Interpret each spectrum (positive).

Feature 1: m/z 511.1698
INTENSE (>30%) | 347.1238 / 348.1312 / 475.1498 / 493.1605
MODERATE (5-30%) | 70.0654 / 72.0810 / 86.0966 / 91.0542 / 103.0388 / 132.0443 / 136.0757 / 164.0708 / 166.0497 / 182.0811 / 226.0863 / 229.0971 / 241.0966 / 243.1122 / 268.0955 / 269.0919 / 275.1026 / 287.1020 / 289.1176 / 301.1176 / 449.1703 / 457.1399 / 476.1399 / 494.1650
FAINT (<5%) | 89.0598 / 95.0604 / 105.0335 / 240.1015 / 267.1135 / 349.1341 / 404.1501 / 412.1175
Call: Losses from the precursor: H2O to 493.1605, 2 H2O to 475.1498. Small ions: 136.0757 C8H10NO+, 103.0388 C4H7O3+, 91.0542 C7H7+, 86.0966 C5H12N+, 72.0810 C4H10N+, 70.0654 C4H8N+. Often a marker: 136.0757 (tyrosine immonium), 91.0542 (benzyl or tropylium); isomers are possible. Formula candidates: C26H27N2O9+ (93% of fragment height). Retention time: 159 s.

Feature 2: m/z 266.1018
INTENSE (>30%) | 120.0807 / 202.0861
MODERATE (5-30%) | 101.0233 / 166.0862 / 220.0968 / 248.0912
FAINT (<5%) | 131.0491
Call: [M+H]+ of C13H15NO5, probably N-succinyl-phenylalanine, O=C(O)CCC(=O)NC(Cc1ccccc1)C(=O)O. Class: Carboxylic acids and derivatives. (p = 0.74). Retention time: 157 s.
Peak assignments: 248.0912 C13H14NO4+ | 220.0968 C12H14NO3+ | 202.0861 C12H12NO2+ | 166.0862 C9H12NO2+ (*NC(Cc1ccccc1)C(=O)O) | 131.0491 C9H7O+ | 120.0807 C8H10N+ phenylalanine immonium | 101.0233 C4H5O3+ (*C(=O)CCC(=O)O)
Structure candidates for C13H15NO5 [M+H]+, most likely first: N-succinyl-phenylalanine, O=C(O)CCC(=O)NC(Cc1ccccc1)C(=O)O: 74% | something else: 26%

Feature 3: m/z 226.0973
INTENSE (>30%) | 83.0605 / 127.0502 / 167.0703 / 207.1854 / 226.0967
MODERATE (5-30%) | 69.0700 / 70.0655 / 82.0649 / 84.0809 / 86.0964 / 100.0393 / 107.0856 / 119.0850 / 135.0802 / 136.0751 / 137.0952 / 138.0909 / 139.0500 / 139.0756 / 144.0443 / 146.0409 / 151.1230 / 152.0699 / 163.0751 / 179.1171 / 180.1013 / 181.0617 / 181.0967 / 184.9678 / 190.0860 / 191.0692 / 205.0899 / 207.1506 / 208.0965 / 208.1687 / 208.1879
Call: Best ion formula, uncertain: C13H12N3O+. This spectrum alone may not be enough to confirm it. Retention time: 164 s.

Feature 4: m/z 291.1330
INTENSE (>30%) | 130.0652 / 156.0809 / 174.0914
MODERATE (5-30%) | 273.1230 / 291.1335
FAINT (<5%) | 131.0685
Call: [M+H]+ of C15H18N2O4, probably O=C(O)CCC(=O)NC(CO)Cc1c[nH]c2ccccc12. (p = 0.81). Retention time: 167 s.
Peak assignments: 291.1335 C15H19N2O4+ precursor | 273.1230 C15H17N2O3+ | 174.0914 C11H12NO+ (*C(CO)Cc1c[nH]c2ccccc12) | 156.0809 C11H10N+ | 130.0652 C9H8N+ indolylmethyl (quinolinium)
Structure candidates for C15H18N2O4 [M+H]+, most likely first: O=C(O)CCC(=O)NC(CO)Cc1c[nH]c2ccccc12: 81% | something else: 19%

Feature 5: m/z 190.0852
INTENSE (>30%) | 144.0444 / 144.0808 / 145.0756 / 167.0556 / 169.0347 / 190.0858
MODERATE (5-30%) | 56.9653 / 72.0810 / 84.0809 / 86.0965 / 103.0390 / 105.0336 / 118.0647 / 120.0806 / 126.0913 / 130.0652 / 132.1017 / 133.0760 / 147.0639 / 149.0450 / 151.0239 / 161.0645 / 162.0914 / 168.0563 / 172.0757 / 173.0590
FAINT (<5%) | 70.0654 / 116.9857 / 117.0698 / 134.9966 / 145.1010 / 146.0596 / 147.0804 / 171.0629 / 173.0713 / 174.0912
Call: Best ion formula, uncertain: C11H12NO2+. A better scan would help confirm this. (p = 0.55). Retention time: 173 s.
Peak assignments: 190.0858 C11H12NO2+ precursor | 173.0590 C11H9O2+ | 172.0757 C11H10NO+ | 162.0914 C10H12NO+ | 147.0804 C10H11O+ | 146.0596 C9H8NO+ | 144.0808 C10H10N+ | 144.0444 C9H6NO+ | 130.0652 C9H8N+ | 120.0806 C8H10N+ | 118.0647 C8H8N+ | 117.0698 C9H9+ | 105.0336 C7H5O+ | 70.0654 C4H8N+

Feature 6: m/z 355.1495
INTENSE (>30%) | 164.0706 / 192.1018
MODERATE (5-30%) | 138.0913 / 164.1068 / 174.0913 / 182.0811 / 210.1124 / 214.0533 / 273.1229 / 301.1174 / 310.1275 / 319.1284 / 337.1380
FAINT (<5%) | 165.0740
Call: Best ion formula, uncertain: C16H23N2O7+. (p = 0.61). Retention time: 169 s.
Peak assignments: 337.1380 C16H21N2O6+ | 319.1284 C16H19N2O5+ | 310.1275 C15H20NO6+ | 301.1174 C16H17N2O4+ | 273.1229 C15H17N2O3+ | 210.1124 C11H16NO3+ | 192.1018 C11H14NO2+ | 182.0811 C9H12NO3+ | 174.0913 C11H12NO+ | 164.1068 C10H14NO+ | 164.0706 C9H10NO2+ | 138.0913 C8H12NO+
Structure candidates for C16H22N2O7 [M+H]+, most likely first: Leptazoline D, CC1OC(c2ccccc2O)=NC1C(O)C(O)C(=O)NC(CO)CO: 15% | something else: 85%

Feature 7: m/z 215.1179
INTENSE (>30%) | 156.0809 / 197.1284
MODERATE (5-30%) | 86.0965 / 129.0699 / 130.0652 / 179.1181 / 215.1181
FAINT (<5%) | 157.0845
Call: C13H15N2O+; most likely C13H14N2O as [M+H]+. No structure assigned. (p = 0.84). Retention time: 164 s.
Peak assignments: 215.1181 C13H15N2O+ precursor | 156.0809 C11H10N+ | 130.0652 C9H8N+ | 129.0699 C10H9+
Structure candidates for C13H14N2O [M+H]+, most likely first: CC(=O)N1CCc2[nH]c3ccccc3c2C1: 16% | 2-acetyl-1,2,3,4-tetrahydro-beta-carboline, CC(=O)N1CCc2c([nH]c3ccccc23)C1: 12% | something else: 72%

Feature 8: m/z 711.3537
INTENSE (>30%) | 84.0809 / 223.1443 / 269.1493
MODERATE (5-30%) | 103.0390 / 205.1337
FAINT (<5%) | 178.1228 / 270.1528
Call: Small ions: 103.0390 C4H7O3+, 84.0809 C5H10N+. Often a marker: 84.0809 (lysine or pipecolate immonium); isomers are possible. Retention time: 162 s.

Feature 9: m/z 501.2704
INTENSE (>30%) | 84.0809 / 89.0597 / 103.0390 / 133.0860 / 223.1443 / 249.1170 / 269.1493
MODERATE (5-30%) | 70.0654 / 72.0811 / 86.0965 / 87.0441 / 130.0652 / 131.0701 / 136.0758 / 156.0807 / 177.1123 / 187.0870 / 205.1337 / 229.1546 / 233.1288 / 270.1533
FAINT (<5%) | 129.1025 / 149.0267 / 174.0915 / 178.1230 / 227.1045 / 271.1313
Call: Small ions: 156.0807 C11H10N+, 136.0758 C8H10NO+, 130.0652 C9H8N+, 103.0390 C4H7O3+, 89.0597 C4H9O2+, 87.0441 C4H7O2+, 86.0965 C5H12N+, 84.0809 C5H10N+, 72.0811 C4H10N+, 70.0654 C4H8N+. Often a marker: 89.0597 (polyethylene glycol unit), 86.0965 (leucine or isoleucine immonium), 84.0809 (lysine or pipecolate immonium); isomers are possible. Formula candidates: C26H37N4O6+ (94% of fragment height). Retention time: 164 s.

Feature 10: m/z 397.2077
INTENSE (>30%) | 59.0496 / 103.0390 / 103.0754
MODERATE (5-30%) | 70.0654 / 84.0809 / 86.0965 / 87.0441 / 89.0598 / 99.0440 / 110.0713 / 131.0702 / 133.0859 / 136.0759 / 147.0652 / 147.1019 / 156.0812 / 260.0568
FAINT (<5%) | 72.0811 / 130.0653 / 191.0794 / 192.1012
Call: Small ions: 156.0812 C11H10N+, 147.1019 C7H15O3+, 136.0759 C8H10NO+, 110.0713 C5H8N3+, 103.0754 C5H11O2+, 103.0390 C4H7O3+, 89.0598 C4H9O2+, 87.0441 C4H7O2+, 86.0965 C5H12N+, 84.0809 C5H10N+, 70.0654 C4H8N+, 59.0496 C3H7O+. Often a marker: 89.0598 (polyethylene glycol unit); isomers are possible. Formula candidates: C18H29N4O6+ (95% of fragment height). Retention time: 162 s.

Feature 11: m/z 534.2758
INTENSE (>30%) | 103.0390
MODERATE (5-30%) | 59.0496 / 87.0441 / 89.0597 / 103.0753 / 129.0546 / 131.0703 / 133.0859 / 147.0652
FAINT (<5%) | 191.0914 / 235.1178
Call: Small ions: 131.0703 C6H11O3+, 103.0390 C4H7O3+, 89.0597 C4H9O2+, 87.0441 C4H7O2+, 59.0496 C3H7O+. Often a marker: 89.0597 (polyethylene glycol unit); isomers are possible. Formula candidates: C21H44NO14+ (97% of fragment height). Retention time: 165 s.

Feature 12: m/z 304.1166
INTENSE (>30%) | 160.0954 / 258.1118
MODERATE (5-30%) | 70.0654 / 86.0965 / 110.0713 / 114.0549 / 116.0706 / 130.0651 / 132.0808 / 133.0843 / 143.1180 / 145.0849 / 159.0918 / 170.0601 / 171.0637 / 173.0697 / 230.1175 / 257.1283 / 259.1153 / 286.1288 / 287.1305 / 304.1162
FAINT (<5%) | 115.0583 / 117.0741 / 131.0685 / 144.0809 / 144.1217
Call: Losses from the precursor: CH2O2 to 258.1118. Small ions: 159.0918 C10H11N2+, 143.1180 C7H15N2O+, 132.0808 C9H10N+, 130.0651 C9H8N+, 116.0706 C5H10NO2+, 114.0549 C5H8NO2+, 110.0713 C5H8N3+, 86.0965 C5H12N+, 70.0654 C4H8N+. Often a marker: 159.0918 (tryptophan immonium); isomers are possible. Retention time: 159 s.

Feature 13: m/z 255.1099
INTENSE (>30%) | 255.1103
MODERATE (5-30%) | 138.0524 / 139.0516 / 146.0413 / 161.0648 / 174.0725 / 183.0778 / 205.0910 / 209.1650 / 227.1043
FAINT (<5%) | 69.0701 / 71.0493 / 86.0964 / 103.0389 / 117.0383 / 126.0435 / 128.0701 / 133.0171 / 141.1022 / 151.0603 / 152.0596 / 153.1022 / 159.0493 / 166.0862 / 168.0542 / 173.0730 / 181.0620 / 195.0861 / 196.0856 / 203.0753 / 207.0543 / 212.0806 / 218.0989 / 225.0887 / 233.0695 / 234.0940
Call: Small ions: 103.0389 C4H7O3+, 86.0964 C5H12N+, 71.0493 C4H7O+, 69.0701 C5H9+. Retention time: 163 s.

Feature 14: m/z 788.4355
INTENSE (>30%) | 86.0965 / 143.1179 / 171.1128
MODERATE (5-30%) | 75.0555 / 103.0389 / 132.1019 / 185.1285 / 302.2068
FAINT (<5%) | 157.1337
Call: Small ions: 143.1179 C7H15N2O+, 103.0389 C4H7O3+, 86.0965 C5H12N+, 75.0555 C2H7N2O+. Often a marker: 86.0965 (leucine or isoleucine immonium); isomers are possible. Retention time: 167 s.

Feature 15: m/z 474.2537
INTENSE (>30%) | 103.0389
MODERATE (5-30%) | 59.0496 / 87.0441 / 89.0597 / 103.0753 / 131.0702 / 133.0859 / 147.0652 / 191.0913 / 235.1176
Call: C19H40NO12+; most likely C19H36O12 as [M+NH4]+. No structure assigned. (p = 0.88). Retention time: 160 s.
Peak assignments: 235.1176 C10H19O6+ | 191.0913 C8H15O5+ | 147.0652 C6H11O4+ | 131.0702 C6H11O3+ | 103.0753 C5H11O2+ | 103.0389 C4H7O3+ | 89.0597 C4H9O2+ | 87.0441 C4H7O2+ | 59.0496 C3H7O+
Structure candidates for C19H36O12 [M+NH4]+, most likely first: COC(=O)COCCOCCOCCOCCOCCOCCOCCOCC(=O)O: 46% | something else: 54%

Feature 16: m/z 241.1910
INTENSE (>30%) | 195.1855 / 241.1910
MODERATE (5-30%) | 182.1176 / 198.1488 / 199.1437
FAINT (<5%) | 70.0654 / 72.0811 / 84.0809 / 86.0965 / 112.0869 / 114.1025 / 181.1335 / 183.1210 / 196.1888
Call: C13H25N2O2+; most likely C13H24N2O2 as [M+H]+. No structure assigned. (p = 0.84). Retention time: 168 s.
Peak assignments: 241.1910 C13H25N2O2+ precursor | 199.1437 C10H19N2O2+ | 198.1488 C11H20NO2+ | 195.1855 C12H23N2+ | 182.1176 C10H16NO2+ | 181.1335 C10H17N2O+ | 86.0965 C5H12N+ | 84.0809 C5H10N+ | 72.0811 C4H10N+ | 70.0654 C4H8N+

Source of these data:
Species: Homo sapiens
Acquired on: Q Exactive
Study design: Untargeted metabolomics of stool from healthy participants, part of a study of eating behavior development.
Clinical group: healthy
Method: C18 RP-UHPLC, Q Exactive, positive mode
Extract: ethanol-water (9:1)
Material: stool
Data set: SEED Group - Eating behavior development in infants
Tags: Metabolomics
